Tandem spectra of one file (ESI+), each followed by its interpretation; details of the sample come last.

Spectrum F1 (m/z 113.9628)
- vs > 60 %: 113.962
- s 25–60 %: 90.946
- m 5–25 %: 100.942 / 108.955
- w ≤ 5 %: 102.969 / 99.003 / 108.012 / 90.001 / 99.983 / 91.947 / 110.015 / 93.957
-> Likely inorganic or metal-containing ion. Retention time: 884 s.

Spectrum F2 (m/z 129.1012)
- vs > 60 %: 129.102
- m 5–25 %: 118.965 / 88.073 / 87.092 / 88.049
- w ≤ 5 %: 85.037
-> Ion formula C6H13N2O+; adduct and structure open. A better scan would help confirm this. Retention time: 878 s.

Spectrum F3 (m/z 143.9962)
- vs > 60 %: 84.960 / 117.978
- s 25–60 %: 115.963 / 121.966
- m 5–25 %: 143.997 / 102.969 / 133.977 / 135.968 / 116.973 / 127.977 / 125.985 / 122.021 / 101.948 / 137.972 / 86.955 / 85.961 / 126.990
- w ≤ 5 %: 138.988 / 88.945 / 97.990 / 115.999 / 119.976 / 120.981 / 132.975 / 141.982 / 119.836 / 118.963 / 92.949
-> Likely inorganic or metal-containing ion. Retention time: 882 s.

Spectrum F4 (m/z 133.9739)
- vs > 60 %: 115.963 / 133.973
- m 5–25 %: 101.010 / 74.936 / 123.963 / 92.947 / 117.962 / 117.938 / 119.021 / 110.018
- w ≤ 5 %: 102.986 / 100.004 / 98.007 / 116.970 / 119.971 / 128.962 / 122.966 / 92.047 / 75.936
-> Likely inorganic or metal-containing ion. Retention time: 880 s.

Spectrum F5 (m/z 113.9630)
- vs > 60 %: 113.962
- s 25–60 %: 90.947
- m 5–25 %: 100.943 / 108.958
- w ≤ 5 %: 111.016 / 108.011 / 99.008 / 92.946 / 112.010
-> Likely inorganic or metal-containing ion. Retention time: 885 s.

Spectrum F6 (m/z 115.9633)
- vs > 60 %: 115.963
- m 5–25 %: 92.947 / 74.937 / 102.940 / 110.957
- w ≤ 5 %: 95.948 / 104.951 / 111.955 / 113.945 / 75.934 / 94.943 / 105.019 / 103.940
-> Likely inorganic or metal-containing ion. Retention time: 881 s.

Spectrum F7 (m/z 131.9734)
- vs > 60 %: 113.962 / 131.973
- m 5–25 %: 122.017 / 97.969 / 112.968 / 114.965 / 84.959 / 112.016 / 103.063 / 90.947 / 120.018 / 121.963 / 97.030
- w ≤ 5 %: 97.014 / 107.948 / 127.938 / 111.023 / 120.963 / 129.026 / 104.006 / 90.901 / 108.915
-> Likely iron adduct ion: FeC2H6NO2+. Retention time: 885 s.

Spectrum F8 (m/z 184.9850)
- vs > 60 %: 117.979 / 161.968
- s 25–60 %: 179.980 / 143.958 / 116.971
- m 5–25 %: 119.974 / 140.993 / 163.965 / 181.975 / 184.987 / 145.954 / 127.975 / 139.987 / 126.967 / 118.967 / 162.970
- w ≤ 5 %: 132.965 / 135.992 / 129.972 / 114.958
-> Likely inorganic or metal-containing ion. Retention time: 879 s.

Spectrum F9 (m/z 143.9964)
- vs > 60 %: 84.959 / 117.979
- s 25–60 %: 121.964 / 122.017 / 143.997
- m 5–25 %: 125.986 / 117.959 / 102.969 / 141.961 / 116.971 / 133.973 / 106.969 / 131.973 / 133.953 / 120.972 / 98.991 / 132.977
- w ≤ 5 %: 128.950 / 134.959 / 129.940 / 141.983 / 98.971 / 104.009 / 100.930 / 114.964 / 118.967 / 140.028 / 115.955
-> Likely inorganic or metal-containing ion. Retention time: 883 s.

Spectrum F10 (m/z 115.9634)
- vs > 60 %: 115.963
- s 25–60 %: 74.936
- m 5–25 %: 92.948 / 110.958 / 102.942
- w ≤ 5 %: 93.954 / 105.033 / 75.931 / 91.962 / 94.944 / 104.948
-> Likely inorganic or metal-containing ion. Retention time: 880 s.

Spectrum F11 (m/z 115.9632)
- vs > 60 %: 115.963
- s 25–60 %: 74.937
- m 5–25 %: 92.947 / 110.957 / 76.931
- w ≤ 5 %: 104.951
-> Likely inorganic or metal-containing ion. Retention time: 878 s.

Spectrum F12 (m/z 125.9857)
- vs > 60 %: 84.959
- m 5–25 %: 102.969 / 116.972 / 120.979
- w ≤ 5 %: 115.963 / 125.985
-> Likely calcium adduct ion: CaC3H4NO2+. Retention time: 884 s.

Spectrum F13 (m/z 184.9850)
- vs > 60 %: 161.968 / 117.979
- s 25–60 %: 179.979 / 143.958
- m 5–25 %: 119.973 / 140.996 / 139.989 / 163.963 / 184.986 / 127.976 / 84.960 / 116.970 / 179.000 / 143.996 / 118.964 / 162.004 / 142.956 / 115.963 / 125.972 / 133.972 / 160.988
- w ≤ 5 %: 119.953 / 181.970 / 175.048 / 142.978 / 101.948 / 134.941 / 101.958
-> Likely inorganic or metal-containing ion. Retention time: 882 s.

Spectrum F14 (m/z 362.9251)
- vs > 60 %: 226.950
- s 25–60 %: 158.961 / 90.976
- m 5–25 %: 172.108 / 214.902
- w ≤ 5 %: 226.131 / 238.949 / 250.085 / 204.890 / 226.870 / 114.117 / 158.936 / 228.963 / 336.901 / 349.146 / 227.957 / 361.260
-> Likely inorganic or metal-containing ion. Retention time: 878 s.

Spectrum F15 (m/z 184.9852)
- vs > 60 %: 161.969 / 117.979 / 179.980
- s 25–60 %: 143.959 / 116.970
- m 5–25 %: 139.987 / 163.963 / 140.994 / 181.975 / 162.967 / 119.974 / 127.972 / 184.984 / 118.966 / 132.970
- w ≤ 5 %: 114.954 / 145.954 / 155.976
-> Likely inorganic or metal-containing ion. Retention time: 881 s.

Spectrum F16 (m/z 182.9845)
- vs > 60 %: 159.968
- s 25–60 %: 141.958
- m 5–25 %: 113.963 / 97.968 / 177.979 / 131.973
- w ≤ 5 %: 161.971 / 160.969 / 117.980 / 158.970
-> Likely inorganic or metal-containing ion. Retention time: 886 s.

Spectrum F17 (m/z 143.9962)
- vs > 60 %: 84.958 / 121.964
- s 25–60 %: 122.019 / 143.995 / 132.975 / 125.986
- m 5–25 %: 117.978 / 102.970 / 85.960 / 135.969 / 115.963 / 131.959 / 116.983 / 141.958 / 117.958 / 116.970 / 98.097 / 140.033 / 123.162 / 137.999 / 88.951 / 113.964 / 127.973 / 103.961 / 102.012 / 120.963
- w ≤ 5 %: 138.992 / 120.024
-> Likely inorganic or metal-containing ion. Retention time: 885 s.

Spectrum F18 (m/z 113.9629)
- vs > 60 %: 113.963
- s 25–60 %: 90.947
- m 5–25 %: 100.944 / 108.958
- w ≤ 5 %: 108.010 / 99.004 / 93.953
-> Likely inorganic or metal-containing ion. Retention time: 886 s.

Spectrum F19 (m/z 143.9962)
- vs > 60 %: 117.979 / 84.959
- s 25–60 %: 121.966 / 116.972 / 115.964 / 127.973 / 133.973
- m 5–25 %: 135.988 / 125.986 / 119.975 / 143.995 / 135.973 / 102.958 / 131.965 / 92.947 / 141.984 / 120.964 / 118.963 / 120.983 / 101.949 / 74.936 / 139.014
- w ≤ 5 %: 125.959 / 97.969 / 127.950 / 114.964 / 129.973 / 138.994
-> Likely inorganic or metal-containing ion. Retention time: 881 s.

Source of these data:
Organism: Citrus sinensis
MS platform: maXis 4G
Preparation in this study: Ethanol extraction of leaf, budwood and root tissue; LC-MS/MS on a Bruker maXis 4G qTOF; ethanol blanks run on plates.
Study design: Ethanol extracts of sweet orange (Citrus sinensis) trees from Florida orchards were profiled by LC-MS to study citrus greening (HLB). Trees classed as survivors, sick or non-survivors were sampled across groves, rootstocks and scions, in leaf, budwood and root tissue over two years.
Strain: Valencia scion
Genotype: rootstock Swingle
Extract: ethanol
Disease rating: 3
Setting: orchard grove
Material: Roots
Study: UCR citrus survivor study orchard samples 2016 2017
